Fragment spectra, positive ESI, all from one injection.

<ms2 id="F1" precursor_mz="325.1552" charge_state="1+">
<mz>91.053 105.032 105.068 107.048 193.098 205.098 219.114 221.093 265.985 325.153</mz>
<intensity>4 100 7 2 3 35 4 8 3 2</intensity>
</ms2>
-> Ion formula probably C19H21N2O3+. This scan alone may not settle the call. Retention time: 609 s.

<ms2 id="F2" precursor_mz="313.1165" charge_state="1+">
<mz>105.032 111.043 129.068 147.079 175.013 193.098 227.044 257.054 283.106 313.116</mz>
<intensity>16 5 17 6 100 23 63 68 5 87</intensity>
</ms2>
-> Neutral losses: C4H8 to 257.054. Formula candidates: C15H18N2NaO4+, score 0.09. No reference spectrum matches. Retention time: 633 s.

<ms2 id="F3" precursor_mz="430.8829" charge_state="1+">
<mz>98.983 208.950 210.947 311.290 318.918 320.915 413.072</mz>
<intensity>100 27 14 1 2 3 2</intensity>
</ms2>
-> Likely inorganic or metal-containing ion. Retention time: 657 s.

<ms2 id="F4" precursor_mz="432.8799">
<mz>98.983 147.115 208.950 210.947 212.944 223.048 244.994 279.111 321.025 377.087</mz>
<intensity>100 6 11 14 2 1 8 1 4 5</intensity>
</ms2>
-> Likely inorganic or metal-containing ion. Retention time: 666 s.

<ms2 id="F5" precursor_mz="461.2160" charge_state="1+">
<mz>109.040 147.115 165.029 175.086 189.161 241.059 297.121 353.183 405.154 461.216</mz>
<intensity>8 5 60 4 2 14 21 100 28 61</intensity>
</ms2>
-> Neutral losses: C4H8 to 405.154. Fragments with one fitting formula: 109.040 C5H5N2O+. Formula candidates: C24H30N4NaO4+, score 0.08. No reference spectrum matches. Retention time: 700 s.

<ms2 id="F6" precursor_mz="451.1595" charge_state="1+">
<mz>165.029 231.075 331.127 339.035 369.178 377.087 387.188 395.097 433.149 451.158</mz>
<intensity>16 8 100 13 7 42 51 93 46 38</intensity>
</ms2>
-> Neutral losses: H2O to 433.149, C4H8 to 395.097. No confident formula. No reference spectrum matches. Retention time: 735 s.

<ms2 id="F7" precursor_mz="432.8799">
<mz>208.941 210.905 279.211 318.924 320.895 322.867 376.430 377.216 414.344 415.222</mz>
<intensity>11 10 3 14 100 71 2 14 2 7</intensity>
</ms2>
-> Likely inorganic or metal-containing ion. This scan alone may not settle the call. Retention time: 741 s.

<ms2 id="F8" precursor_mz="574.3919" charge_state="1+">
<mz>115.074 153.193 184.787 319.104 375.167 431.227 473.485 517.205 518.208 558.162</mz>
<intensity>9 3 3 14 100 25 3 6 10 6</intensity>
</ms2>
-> Formula candidates: C30H56NO9+, score 0.10. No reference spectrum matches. Retention time: 780 s.

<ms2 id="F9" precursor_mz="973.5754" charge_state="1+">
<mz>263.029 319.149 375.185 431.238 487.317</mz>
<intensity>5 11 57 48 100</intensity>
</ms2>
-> Ion formula probably C54H82N2NaO12+. Retention time: 830 s.

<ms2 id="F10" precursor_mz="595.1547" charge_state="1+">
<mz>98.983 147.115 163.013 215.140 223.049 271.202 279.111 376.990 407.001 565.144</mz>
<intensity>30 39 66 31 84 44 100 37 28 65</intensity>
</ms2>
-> Neutral losses: CH2O to 565.144. Formula candidates: C27H28N2NaO12+, score 0.09. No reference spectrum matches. Retention time: 900 s.

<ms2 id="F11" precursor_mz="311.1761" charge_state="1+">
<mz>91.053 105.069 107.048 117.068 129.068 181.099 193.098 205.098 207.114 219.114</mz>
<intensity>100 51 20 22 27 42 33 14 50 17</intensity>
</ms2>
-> Ion formula probably C19H23N2O2+. This scan alone may not settle the call. Retention time: 998 s.

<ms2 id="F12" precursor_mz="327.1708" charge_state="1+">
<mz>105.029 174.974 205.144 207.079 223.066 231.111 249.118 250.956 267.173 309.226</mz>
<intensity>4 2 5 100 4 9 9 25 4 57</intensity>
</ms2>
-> Ion formula probably C19H23N2O3+. This scan alone may not settle the call. Retention time: 1033 s.

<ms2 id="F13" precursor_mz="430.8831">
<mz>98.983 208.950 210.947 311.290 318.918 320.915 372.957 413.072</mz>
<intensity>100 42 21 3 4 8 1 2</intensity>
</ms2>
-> Likely inorganic or metal-containing ion. Retention time: 1065 s.

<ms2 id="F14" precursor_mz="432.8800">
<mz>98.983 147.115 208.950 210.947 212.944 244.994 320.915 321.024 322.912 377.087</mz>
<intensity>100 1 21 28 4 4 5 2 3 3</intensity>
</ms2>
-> Likely inorganic or metal-containing ion. Retention time: 1073 s.

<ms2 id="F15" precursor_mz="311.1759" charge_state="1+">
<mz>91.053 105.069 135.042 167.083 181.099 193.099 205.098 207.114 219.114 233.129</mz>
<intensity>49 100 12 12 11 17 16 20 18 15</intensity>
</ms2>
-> Neutral losses: C6H6 to 233.129. Ion formula probably C19H23N2O2+. This scan alone may not settle the call. Retention time: 1096 s.

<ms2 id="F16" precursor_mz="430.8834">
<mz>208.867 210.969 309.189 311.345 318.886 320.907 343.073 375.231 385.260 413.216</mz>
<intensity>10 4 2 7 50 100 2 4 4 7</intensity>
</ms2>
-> Likely inorganic or metal-containing ion. This scan alone may not settle the call. Retention time: 1131 s.

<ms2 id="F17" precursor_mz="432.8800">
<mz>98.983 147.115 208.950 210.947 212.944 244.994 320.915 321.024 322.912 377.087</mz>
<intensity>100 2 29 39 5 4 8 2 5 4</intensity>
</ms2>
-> Likely inorganic or metal-containing ion. Retention time: 1142 s.

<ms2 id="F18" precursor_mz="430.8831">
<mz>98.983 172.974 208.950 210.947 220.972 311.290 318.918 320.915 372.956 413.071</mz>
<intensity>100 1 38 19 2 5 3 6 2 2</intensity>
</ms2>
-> Likely inorganic or metal-containing ion. Retention time: 1191 s.

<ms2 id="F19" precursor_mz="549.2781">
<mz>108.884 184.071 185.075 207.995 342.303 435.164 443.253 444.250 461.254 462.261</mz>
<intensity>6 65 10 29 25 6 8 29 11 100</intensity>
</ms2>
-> Formula candidates: C26H42N2NaO9+, score 0.14. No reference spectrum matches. Retention time: 1229 s.

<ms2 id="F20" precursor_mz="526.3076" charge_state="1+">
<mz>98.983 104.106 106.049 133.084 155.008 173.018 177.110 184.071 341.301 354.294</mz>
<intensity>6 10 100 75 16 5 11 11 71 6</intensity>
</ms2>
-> Ion formula probably C33H40N3O3+. This scan alone may not settle the call. Retention time: 1230 s.

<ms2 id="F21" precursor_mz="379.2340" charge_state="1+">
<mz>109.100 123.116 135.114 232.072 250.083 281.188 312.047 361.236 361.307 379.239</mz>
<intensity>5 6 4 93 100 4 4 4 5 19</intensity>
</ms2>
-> Fragments with one fitting formula: 123.116 C9H15+. Formula candidates: C19H31N4O4+, score 0.13. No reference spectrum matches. Retention time: 1252 s.

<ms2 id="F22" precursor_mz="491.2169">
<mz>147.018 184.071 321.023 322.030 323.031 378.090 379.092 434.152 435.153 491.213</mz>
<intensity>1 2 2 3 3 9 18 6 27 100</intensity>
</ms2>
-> Neutral losses: C4H8 to 435.153. Formula candidates: C28H31N2O6+, score 0.19. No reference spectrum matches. Retention time: 1271 s.

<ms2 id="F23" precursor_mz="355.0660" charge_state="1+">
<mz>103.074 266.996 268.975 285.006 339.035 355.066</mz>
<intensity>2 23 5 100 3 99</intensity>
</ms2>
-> Likely siloxane background ion. Retention time: 1324 s.

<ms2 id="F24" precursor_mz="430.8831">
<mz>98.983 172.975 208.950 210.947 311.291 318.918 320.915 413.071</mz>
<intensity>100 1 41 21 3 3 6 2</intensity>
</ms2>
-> Likely inorganic or metal-containing ion. Retention time: 1341 s.

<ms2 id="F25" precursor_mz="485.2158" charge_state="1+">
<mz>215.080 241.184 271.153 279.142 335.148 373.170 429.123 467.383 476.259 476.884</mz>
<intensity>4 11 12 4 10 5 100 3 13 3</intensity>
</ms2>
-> Ion formula probably C25H34NaO8+. This scan alone may not settle the call. Much of the strong signal is not assigned to this ion. Retention time: 1365 s.

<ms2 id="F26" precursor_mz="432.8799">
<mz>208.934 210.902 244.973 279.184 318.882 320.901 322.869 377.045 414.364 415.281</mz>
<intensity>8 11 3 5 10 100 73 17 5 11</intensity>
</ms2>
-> Likely inorganic or metal-containing ion. This scan alone may not settle the call. Retention time: 1376 s.

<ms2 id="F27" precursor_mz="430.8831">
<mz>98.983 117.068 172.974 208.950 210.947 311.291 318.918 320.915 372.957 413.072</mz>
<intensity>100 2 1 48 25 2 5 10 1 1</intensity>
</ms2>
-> Likely inorganic or metal-containing ion. Retention time: 1463 s.

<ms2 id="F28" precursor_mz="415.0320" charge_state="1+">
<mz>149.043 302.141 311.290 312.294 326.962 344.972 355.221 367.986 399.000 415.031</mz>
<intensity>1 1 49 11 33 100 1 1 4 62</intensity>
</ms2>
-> Likely inorganic or metal-containing ion. Retention time: 1491 s.

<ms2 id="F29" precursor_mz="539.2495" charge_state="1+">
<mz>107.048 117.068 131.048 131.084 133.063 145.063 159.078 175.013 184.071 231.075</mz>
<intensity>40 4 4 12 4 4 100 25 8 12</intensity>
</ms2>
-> Siponimod, CCc1cc(C(C)=NOCc2ccc(C3CCCCC3)c(C(F)(F)F)c2)ccc1CN1CC(C(=O)O)C1; C29H35F3N2O3, [M+Na]+. No standard was run. Class: Benzene and substituted derivatives. This scan alone may not settle the call. Retention time: 1504 s.
Candidates for C29H35F3N2O3 [M+Na]+, with the chance of each: Siponimod, CCc1cc(C(C)=NOCc2ccc(C3CCCCC3)c(C(F)(F)F)c2)ccc1CN1CC(C(=O)O)C1 0.90 | other 0.10

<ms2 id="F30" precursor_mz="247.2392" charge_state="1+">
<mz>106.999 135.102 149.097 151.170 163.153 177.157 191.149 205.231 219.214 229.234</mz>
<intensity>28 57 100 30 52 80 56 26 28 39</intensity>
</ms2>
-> Ion formula probably C16H32Na+. Another ion of the same compound would help confirm this. Much of the strong signal is not assigned to this ion. Retention time: 1509 s.

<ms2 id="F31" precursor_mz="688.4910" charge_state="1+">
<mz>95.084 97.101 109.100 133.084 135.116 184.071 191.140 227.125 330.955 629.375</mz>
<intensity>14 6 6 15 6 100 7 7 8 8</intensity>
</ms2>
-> Ion formula probably C37H71NO8P+. This scan alone may not settle the call. Retention time: 1526 s.

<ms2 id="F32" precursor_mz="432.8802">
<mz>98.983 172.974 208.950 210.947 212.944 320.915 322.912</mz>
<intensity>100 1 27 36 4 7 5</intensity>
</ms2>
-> Likely inorganic or metal-containing ion. Retention time: 1544 s.

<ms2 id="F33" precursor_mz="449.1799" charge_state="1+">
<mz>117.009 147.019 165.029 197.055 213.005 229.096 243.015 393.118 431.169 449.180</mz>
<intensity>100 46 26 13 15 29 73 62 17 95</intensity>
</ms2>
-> Neutral losses: H2O to 431.169, C4H8 to 393.118. Formula candidates: C22H26N4NaO5+, score 0.09. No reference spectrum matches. Retention time: 1589 s.

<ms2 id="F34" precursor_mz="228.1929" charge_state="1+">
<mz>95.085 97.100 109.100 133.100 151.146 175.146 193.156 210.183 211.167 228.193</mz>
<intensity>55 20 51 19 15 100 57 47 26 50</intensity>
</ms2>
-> Neutral losses: NH3 to 211.167, H2O to 210.183, H2O + NH3 to 193.156. No confident formula. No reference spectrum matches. Retention time: 1603 s.

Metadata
Organism: Homo sapiens
MS platform: LTQ Orbitrap Velos
Treatment: mock infection
Method: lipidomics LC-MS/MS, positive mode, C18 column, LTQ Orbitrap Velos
Time: 7 h
Extract: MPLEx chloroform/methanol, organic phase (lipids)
Strain: Calu-3
Material: cultured lung cells, lipid extract
Study: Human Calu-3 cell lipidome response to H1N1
